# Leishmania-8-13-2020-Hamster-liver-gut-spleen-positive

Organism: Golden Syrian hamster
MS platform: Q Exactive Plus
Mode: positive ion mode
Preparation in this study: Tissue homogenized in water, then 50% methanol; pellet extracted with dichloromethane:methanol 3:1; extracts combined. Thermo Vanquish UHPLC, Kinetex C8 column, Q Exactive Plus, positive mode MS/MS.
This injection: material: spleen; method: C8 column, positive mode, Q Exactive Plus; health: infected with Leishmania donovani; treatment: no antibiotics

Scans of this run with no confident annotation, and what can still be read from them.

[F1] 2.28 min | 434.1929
DOMINANT (>40%):
104.107 [C5H14NO+]; 375.117 [C14H25NaO8P+]; 86.097 [C5H12N+]
INTERMEDIATE (10-40%):
434.191 [C17H34NNaO8P+ (precursor)]; 70.066 [C4H8N+]; 146.982 [C2H5NaO4P+]; 84.081 [C5H10N+]; 72.081 [C4H10N+]; 251.125 [C12H20NaO4+]; 129.102; 184.073; 110.072
MINOR (<10%):
120.081 [C8H10N+]; 109.101 [C8H13+]; 84.045 [C4H6NO+]; 67.055 [C5H7+]; 229.143 [C12H21O4+]; 116.071 [C5H10NO2+]; 56.050 [C3H6N+]
Call: A weak lead: LPC 9:1;O, C17H34NO8P, [M+Na]+. Estimated probability 0.50.

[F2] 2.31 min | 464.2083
DOMINANT (>40%):
179.049 [C5H11N2O3S+]; 139.112 [C9H15O+]; 76.022 [C2H6NS+]; 308.091 [C10H18N3O6S+]; 162.022 [C5H8NO3S+]
INTERMEDIATE (10-40%):
70.066 [C4H8N+]; 84.045 [C4H6NO+]; 86.097 [C5H12N+]; 83.050 [C5H7O+]; 233.059; 116.017 [C4H6NOS+]; 130.050 [C5H8NO3+]; 84.081 [C5H10N+]; 110.072 [C5H8N3+]; 144.011 [C5H6NO2S+]; 177.033; 120.081 [C8H10N+]; 72.081 [C4H10N+]; 58.996 [C2H3S+]; 93.070 [C7H9+]; 79.055 [C6H7+]; 129.102 [C6H13N2O+]
Call: Likely 4-hydroxynonenal glutathione, CCCCCC(O)C(CC=O)SCC(NC(=O)CCC(N)C(=O)O)C(=O)NCC(=O)O or a close isomer (C19H33N3O8S, [M+H]+). Class: Carboxylic acids and derivatives. Estimated probability 0.85.
Candidates for C19H33N3O8S [M+H]+, with the chance of each: GSHNA, CCCCCC1OC(O)CC1SCC(NC(=O)CCC(N)C(=O)O)C(=O)NCC(=O)O (0.30); 4-hydroxynonenal glutathione, CCCCCC(O)C(CC=O)SCC(NC(=O)CCC(N)C(=O)O)C(=O)NCC(=O)O (0.29); none of these (0.41)

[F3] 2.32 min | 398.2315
DOMINANT (>40%):
104.107 [C5H14NO+]
INTERMEDIATE (10-40%):
398.230 [C17H37NO7P+ (precursor)]; 86.097 [C5H12N+]; 257.138; 184.073 [C5H15NO4P+]; 125.000 [C2H6O4P+]; 67.055 [C5H7+]
MINOR (<10%):
109.101 [C8H13+]; 81.070 [C6H9+]; 60.081 [C3H10N+]; 257.174 [C14H25O4+]; 70.066 [C4H8N+]
Call: Probably LPC 9:0, C17H36NO7P, as [M+H]+. Estimated probability 0.72.

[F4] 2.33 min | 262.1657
DOMINANT (>40%):
129.091 [C7H13O2+]
INTERMEDIATE (10-40%):
87.045 [C4H7O2+]; 57.071 [C4H9+]; 262.165 [C12H24NO5+ (precursor)]
Call: Tentative composition C12H24NO5+. The call may need more than this one scan. Estimated probability 0.57.

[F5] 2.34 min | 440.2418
DOMINANT (>40%):
184.073 [C5H15NO4P+]
INTERMEDIATE (10-40%):
86.097 [C5H12N+]; 125.000 [C2H6O4P+]
MINOR (<10%):
440.242 [C19H39NO8P+ (precursor)]; 104.107 [C5H14NO+]; 60.081 [C3H10N+]; 70.066 [C4H8N+]
Call: A weak lead: PC 11:0, C19H38NO8P, [M+H]+. Estimated probability 0.93.

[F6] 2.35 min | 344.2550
DOMINANT (>40%):
86.097 [C5H12N+]; 72.081 [C4H10N+]; 185.165 [C10H21N2O+]
INTERMEDIATE (10-40%):
213.160 [C11H21N2O2+]; 70.066 [C4H8N+]
MINOR (<10%):
84.081 [C5H10N+]; 69.070 [C5H9+]; 84.045 [C4H6NO+]; 231.170; 55.055 [C4H7+]
Call: Tentatively Val-Leu-Ile, CCC(C)C(NC(=O)C(CC(C)C)NC(=O)C(N)C(C)C)C(=O)O or a related isomer (C17H33N3O4, [M+H]+). Class: Polypeptides. Estimated probability 0.51.
Candidates for C17H33N3O4 [M+H]+, with the chance of each: Val-Ile-Ile, CCC(C)C(NC(=O)C(NC(=O)C(N)C(C)C)C(C)CC)C(=O)O (0.06); Val-Ile-Leu, CCC(C)C(NC(=O)C(N)C(C)C)C(=O)NC(CC(C)C)C(=O)O (0.04); Val-Leu-Ile, CCC(C)C(NC(=O)C(CC(C)C)NC(=O)C(N)C(C)C)C(=O)O (0.03); none of these (0.87)

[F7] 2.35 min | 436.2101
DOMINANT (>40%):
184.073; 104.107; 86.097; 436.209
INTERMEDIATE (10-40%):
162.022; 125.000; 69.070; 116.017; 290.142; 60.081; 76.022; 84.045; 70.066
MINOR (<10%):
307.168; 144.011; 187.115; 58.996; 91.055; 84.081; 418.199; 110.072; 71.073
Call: Fragments with one fitting formula: 104.107 C5H14NO+, 91.055 C7H7+, 86.097 C5H12N+, 84.081 C5H10N+, 84.045 C4H6NO+, 70.066 C4H8N+, 69.070 C5H9+, 60.081 C3H10N+. Often a marker: 104.107 (choline); isomers are possible. Formula candidates: C18H34N3O7S+ (91% of fragment height). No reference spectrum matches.

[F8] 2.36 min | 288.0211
DOMINANT (>40%):
157.015; 156.011 [C6H6NO2S+]; 288.020 [C10H11ClN3O3S+ (precursor)]; 109.048; 108.045 [C6H6NO+]
INTERMEDIATE (10-40%):
93.053; 92.050 [C6H6N+]; 68.050 [C4H6N+]; 159.010 [C4H5N3O2S+•]; 111.064; 65.039 [C5H5+]; 110.060 [C6H8NO+]
MINOR (<10%):
158.007; 69.053; 132.014; 66.043
Call: Tentative composition C10H11ClN3O3S+. A better scan would help confirm this. Estimated probability 0.85.

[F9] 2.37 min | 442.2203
DOMINANT (>40%):
184.073 [C5H15NO4P+]; 104.107 [C5H14NO+]; 86.097 [C5H12N+]
INTERMEDIATE (10-40%):
442.219 [C18H37NO9P+ (precursor)]; 125.000 [C2H6O4P+]; 60.081 [C3H10N+]
MINOR (<10%):
70.066 [C4H8N+]; 84.081 [C5H10N+]; 424.208
Call: Ion C18H37NO9P+, likely [M+H]+ of C18H36NO9P; structure open. Class: Glycerophospholipids. Estimated probability 0.89.

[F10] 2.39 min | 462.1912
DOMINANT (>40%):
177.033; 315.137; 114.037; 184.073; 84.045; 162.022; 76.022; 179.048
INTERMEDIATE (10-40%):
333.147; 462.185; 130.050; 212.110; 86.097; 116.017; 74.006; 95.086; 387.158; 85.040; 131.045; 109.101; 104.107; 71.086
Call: Fragments with one fitting formula: 130.050 C5H8NO3+, 109.101 C8H13+, 104.107 C5H14NO+, 95.086 C7H11+, 86.097 C5H12N+, 85.040 C3H5N2O+, 84.045 C4H6NO+, 71.086 C5H11+. Often a marker: 104.107 (choline), 84.045 (glutamate or glutamine fragment); isomers are possible. Formula candidates: C19H32N3O8S+ (100% of fragment height). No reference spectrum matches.

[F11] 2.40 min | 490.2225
DOMINANT (>40%):
70.066 [C4H8N+]; 165.127 [C11H17O+]; 84.081 [C5H10N+]; 86.097 [C5H12N+]; 179.048; 76.022 [C2H6NS+]; 84.045 [C4H6NO+]; 104.107 [C5H14NO+]; 343.169 [C16H27N2O4S+]
INTERMEDIATE (10-40%):
145.061 [C5H9N2O3+]; 129.102 [C6H13N2O+]; 110.072 [C5H8N3+]; 490.220 [C21H36N3O8S+ (precursor)]; 162.022 [C5H8NO3S+]; 215.110; 72.081 [C4H10N+]; 120.081 [C8H10N+]; 183.138 [C11H19O2+]; 184.073 [C9H12O4+•]; 415.187; 81.070 [C6H9+]; 431.145
Call: Ion C21H36N3O8S+, likely [M+H]+ of C21H35N3O8S; structure open. Class: Carboxylic acids and derivatives. A better scan would help confirm this. Estimated probability 0.73.

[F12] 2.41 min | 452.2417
DOMINANT (>40%):
184.073 [C5H15NO4P+]
INTERMEDIATE (10-40%):
86.097 [C5H12N+]; 104.107 [C5H14NO+]; 125.000 [C2H6O4P+]; 452.240 [C20H39NO8P+ (precursor)]
MINOR (<10%):
60.081 [C3H10N+]
Call: Tentative composition C20H39NO8P+. Class: Glycerophospholipids. Estimated probability 0.88.

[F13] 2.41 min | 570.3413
DOMINANT (>40%):
184.073 [C5H15NO4P+]
INTERMEDIATE (10-40%):
86.097 [C5H12N+]; 125.000 [C2H6O4P+]
MINOR (<10%):
104.107 [C5H14NO+]; 60.082 [C3H10N+]; 570.341 [C26H53NO10P+ (precursor)]; 110.072
Call: A weak lead: LPC 18:1;O3, C26H52NO10P, [M+H]+. Estimated probability 0.91.

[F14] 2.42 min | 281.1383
DOMINANT (>40%):
121.065 [C8H9O+]; 281.138 [C15H21O5+ (precursor)]; 231.101 [C14H15O3+]; 159.081 [C11H11O+]; 263.128 [C15H19O4+]; 79.055 [C6H7+]; 187.075
INTERMEDIATE (10-40%):
93.070 [C7H9+]; 107.050 [C7H7O+]; 149.060 [C9H9O2+]; 145.065 [C10H9O+]; 117.070 [C9H9+]; 91.055 [C7H7+]; 213.091 [C14H13O2+]; 131.086 [C10H11+]; 105.070 [C8H9+]; 95.050 [C6H7O+]; 105.034 [C7H5O+]; 219.102 [C13H15O3+]; 185.096 [C13H13O+]; 123.044 [C7H7O2+]; 163.076 [C10H11O2+]
Call: Tentative composition C15H21O5+. A better scan would help confirm this. Estimated probability 0.81.

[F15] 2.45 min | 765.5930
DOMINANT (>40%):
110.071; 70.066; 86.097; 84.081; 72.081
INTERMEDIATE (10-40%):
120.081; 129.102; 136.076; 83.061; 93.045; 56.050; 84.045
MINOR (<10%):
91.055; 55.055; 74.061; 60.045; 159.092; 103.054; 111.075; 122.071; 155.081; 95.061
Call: Fragments with one fitting formula: 159.092 C10H11N2+, 122.071 C6H8N3+, 120.081 C8H10N+, 110.071 C5H8N3+, 103.054 C8H7+, 95.061 C5H7N2+, 93.045 C5H5N2+, 91.055 C7H7+, 86.097 C5H12N+, 84.081 C5H10N+, 84.045 C4H6NO+, 83.061 C4H7N2+, 74.061 C3H8NO+, 72.081 C4H10N+, 70.066 C4H8N+, 60.045 C2H6NO+, 56.050 C3H6N+, 55.055 C4H7+. Often a marker: 120.081 (phenylalanine immonium), 110.071 (histidine immonium), 86.097 (leucine or isoleucine immonium); isomers are possible. Formula: undetermined. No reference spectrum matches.
